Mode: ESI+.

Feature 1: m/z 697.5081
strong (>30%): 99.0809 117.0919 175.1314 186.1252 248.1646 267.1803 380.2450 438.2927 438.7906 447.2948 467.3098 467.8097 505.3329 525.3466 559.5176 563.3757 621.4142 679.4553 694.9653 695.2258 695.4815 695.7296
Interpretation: Fragments with one fitting formula: 99.0809 C6H11O+. Eluted at 10.5 min.

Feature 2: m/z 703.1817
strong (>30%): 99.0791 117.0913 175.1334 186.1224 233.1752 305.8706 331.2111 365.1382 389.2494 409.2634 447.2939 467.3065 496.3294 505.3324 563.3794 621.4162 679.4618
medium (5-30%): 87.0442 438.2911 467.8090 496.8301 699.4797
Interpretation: Fragments with one fitting formula: 117.0913 C6H13O2+, 87.0442 C4H7O2+. Eluted at 10.5 min.

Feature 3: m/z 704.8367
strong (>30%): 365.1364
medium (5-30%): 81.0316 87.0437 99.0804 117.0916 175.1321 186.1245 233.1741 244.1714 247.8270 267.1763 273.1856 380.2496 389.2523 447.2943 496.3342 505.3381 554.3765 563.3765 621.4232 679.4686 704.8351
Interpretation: Fragments with one fitting formula: 117.0916 C6H13O2+, 99.0804 C6H11O+, 87.0437 C4H7O2+. Eluted at 10.5 min.

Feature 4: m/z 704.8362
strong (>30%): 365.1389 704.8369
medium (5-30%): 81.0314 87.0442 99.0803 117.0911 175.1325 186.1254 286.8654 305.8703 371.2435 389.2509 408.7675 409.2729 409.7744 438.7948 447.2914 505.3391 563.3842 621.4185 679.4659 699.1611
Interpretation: Fragments with one fitting formula: 117.0911 C6H13O2+, 87.0442 C4H7O2+. Eluted at 10.5 min.

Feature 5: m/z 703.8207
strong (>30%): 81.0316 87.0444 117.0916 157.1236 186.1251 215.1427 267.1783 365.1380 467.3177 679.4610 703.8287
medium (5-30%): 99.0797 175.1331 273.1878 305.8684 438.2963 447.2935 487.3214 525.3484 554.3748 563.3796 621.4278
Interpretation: Fragments with one fitting formula: 117.0916 C6H13O2+, 87.0444 C4H7O2+. Eluted at 10.5 min.

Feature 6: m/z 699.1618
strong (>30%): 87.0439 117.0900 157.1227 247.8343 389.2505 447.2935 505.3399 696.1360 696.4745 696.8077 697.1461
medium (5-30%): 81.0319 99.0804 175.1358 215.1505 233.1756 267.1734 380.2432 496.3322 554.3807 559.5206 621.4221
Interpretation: Fragments with one fitting formula: 157.1227 C9H17O2+, 87.0439 C4H7O2+. Eluted at 10.5 min.

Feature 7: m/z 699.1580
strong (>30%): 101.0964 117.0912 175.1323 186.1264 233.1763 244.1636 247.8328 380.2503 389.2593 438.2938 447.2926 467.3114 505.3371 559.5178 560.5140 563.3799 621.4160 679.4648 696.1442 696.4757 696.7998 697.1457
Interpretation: Fragments with one fitting formula: 117.0912 C6H13O2+, 101.0964 C6H13O+. Eluted at 10.5 min.

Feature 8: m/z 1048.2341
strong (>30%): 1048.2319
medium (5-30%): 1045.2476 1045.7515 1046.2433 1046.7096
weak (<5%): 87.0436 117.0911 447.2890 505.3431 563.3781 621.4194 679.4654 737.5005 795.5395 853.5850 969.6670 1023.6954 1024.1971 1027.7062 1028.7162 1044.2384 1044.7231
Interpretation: Fragments with one fitting formula: 117.0911 C6H13O2+, 87.0436 C4H7O2+. Eluted at 10.5 min.

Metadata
Organism: Homo sapiens
Instrument: maXis
Material: feces
Study: Danone fermentation study
Accession: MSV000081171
